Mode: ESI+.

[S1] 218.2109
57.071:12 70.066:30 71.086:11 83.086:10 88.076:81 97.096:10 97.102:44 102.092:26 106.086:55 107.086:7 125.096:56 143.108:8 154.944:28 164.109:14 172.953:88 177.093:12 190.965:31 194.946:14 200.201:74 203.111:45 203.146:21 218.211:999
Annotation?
Ion formula C12H28NO2+; adduct and structure open. Estimated probability 1.00. Eluted at 171 s.

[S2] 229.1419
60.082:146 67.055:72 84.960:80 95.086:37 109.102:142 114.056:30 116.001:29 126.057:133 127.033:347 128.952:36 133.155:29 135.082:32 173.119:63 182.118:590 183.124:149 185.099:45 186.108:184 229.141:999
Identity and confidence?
Ion formula C10H22NaO4+; adduct and structure open. This ion alone may not settle the call. Eluted at 167 s.

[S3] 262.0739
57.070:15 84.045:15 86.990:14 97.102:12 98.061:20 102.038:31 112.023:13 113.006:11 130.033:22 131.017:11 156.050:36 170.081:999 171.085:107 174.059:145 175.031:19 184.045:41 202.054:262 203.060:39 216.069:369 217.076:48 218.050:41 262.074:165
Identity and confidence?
Tentative composition C10H16NO5S+. Estimated probability 0.75. Eluted at 163 s.

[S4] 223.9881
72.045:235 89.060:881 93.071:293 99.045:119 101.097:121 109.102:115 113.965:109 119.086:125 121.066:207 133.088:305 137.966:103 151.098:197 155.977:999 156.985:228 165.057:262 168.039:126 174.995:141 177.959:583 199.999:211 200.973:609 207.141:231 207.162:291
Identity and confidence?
Likely inorganic or metal-containing ion. This scan alone may not settle the call. Estimated probability 0.78. Eluted at 166 s.

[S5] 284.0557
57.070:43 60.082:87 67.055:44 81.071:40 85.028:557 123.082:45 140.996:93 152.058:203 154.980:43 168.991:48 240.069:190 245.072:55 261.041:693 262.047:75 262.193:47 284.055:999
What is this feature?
Tentative composition C10H15NNaO5S+. This ion alone may not settle the call. Eluted at 169 s.

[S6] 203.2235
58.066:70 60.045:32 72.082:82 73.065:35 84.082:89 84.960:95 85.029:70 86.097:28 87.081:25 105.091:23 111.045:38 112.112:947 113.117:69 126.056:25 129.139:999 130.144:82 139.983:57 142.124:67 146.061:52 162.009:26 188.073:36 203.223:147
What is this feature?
[M+H]+ of C10H26N4, probably Spermine, NCCCNCCCCNCCCN. This scan alone may not settle the call. Estimated probability 0.87. Eluted at 163 s.
Ranked candidates for C10H26N4 [M+H]+: Spermine, NCCCNCCCCNCCCN 87%; none of these 13%

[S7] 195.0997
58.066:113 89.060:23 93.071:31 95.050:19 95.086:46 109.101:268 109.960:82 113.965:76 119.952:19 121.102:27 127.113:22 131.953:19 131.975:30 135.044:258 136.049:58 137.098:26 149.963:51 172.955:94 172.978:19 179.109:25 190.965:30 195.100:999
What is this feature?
Small ions: 109.101 C8H13+, 95.086 C7H11+, 89.060 C4H9O2+, 58.066 C3H8N+. Eluted at 170 s.

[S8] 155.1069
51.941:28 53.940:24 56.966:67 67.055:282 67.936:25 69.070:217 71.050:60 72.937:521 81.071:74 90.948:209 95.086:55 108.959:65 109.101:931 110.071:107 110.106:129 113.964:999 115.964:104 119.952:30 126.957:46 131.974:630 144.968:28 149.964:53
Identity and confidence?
Likely formula C9H14O2 ([M+H]+, ion C9H15O2+). Some main peaks are unassigned, so the spectrum may be mixed. Eluted at 171 s.

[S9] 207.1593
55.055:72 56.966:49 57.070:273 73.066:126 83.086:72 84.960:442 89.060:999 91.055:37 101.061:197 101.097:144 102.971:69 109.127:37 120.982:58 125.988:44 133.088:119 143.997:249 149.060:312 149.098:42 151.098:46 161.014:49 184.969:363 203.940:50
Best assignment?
[M+H]+ of C10H22O4, probably Triethylene glycol monobutyl ether, CCCCOCCOCCOCCO. Eluted at 167 s.

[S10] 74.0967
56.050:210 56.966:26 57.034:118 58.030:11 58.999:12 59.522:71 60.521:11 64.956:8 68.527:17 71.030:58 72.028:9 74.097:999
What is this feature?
Tentative composition C4H12N+. This scan alone may not settle the call. Eluted at 167 s.

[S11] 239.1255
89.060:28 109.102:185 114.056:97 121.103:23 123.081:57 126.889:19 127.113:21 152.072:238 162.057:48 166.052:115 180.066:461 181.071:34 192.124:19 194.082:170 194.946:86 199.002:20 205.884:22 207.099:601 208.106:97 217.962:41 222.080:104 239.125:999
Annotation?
Likely formula C11H20O4 ([M+Na]+, ion C11H20NaO4+). Eluted at 169 s.

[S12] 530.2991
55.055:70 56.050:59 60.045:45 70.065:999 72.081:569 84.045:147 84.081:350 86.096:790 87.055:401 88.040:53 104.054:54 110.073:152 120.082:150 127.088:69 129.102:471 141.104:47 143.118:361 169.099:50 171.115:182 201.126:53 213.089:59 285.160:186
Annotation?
Small ions: 127.088 C6H11N2O+, 87.055 C3H7N2O+, 86.096 C5H12N+, 84.081 C5H10N+, 84.045 C4H6NO+, 72.081 C4H10N+, 70.065 C4H8N+, 55.055 C4H7+. Possible markers: 86.096 (leucine or isoleucine immonium), 84.081 (lysine or pipecolate immonium), 70.065 (proline immonium). Eluted at 164 s.

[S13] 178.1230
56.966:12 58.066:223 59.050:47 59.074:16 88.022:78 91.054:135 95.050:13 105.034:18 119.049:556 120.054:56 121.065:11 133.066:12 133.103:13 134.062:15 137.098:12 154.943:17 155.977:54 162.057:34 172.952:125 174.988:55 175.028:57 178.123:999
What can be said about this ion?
Ion formula C11H16NO+; adduct and structure open. This scan alone may not settle the call. Estimated probability 0.97. Eluted at 169 s.
Ranked candidates for C11H16NO [M]+: (2-formylphenyl)methyl-trimethylazanium, C[N+](C)(C)Cc1ccccc1C=O 25%; (3-formylphenyl)methyl-trimethylazanium, C[N+](C)(C)Cc1cccc(C=O)c1 20%; trimethyl(phenacyl)azanium, C[N+](C)(C)CC(=O)c1ccccc1 9%; none of these 46%

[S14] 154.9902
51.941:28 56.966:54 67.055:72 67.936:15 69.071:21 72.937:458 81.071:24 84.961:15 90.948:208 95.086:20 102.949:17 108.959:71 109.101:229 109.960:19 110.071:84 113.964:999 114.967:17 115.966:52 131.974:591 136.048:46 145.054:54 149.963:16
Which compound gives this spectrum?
Likely inorganic or metal-containing ion. Estimated probability 0.80. Eluted at 164 s.

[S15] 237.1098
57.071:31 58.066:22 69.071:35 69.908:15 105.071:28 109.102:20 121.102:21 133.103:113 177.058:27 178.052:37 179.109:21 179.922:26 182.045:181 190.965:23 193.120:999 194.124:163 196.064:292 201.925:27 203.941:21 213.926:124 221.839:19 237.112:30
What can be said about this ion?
Ion formula C11H18NaO4+; adduct and structure open. This scan alone may not settle the call. Estimated probability 0.92. Eluted at 165 s.

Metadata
Organism: Mus musculus
Instrument: Q-Exactive
Preparation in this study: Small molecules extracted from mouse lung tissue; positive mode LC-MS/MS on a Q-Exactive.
Method: positive mode LC-MS/MS, Q-Exactive
Medium: high-fat diet
Material: lung tissue
Genotype: LDLR knockout
Project: Mouse Lung Tissue Extract
